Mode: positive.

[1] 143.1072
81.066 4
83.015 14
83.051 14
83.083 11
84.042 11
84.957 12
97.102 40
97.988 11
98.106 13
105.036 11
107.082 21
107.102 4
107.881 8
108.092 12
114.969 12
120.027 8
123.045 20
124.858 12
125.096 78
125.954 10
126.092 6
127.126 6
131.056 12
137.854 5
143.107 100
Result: Ion formula C8H15O2+; adduct and structure open. RT 3.0 min.

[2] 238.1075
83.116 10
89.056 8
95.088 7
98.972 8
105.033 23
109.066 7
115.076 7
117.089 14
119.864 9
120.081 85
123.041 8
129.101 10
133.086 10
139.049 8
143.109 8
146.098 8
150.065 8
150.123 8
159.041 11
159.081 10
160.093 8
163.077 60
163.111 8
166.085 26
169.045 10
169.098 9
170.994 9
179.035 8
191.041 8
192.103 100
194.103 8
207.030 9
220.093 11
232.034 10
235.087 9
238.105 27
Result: Tentatively N-lactoyl-phenylalanine, CC(O)C(=O)NC(Cc1ccccc1)C(=O)O or a related isomer (C12H15NO4, [M+H]+). Likely class: Carboxylic acids and derivatives. RT 3.0 min.
Fragment ions: 238.105: precursor; 192.103: C11H14NO2+; 179.035: C9H7O4+; 166.085: C9H12NO2+; 163.111: C11H15O+; 159.081: C11H11O+; 133.086: C6H13O3+; 120.081: C8H10N+; 115.076: C6H11O2+; 109.066: C7H9O+; 105.033: C7H5O+
Ranked candidates for C12H15NO4 [M+H]+: N-lactoyl-phenylalanine, CC(O)C(=O)NC(Cc1ccccc1)C(=O)O: 0.31; 2-[(2-methoxyacetyl)amino]-3-phenylpropanoic acid, COCC(=O)NC(Cc1ccccc1)C(=O)O: 0.04; none of these: 0.65

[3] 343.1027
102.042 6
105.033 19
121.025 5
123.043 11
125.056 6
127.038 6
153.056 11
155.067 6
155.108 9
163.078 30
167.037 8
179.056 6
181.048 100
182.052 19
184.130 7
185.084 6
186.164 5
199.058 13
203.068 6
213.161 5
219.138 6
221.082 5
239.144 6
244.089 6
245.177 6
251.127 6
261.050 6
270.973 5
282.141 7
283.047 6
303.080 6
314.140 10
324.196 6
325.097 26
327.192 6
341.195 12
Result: Ion formula probably C15H19O9+. RT 3.0 min.
Fragment ions: 283.047: C12H11O8+; 221.082: C12H13O4+; 181.048: C9H9O4+; 179.056: C6H11O6+; 155.108: C9H15O2+; 153.056: C8H9O3+; 127.038: C6H7O3+; 123.043: C7H7O2+; 105.033: C7H5O+

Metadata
Source: Homo sapiens
Acquired on: maXis (Bruker Daltonics maXis series)
Preparation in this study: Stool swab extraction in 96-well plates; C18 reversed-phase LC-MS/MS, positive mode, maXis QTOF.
Material: human stool
Project: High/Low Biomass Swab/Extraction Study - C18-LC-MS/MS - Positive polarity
Keywords: HighBiomass, LowBiomass
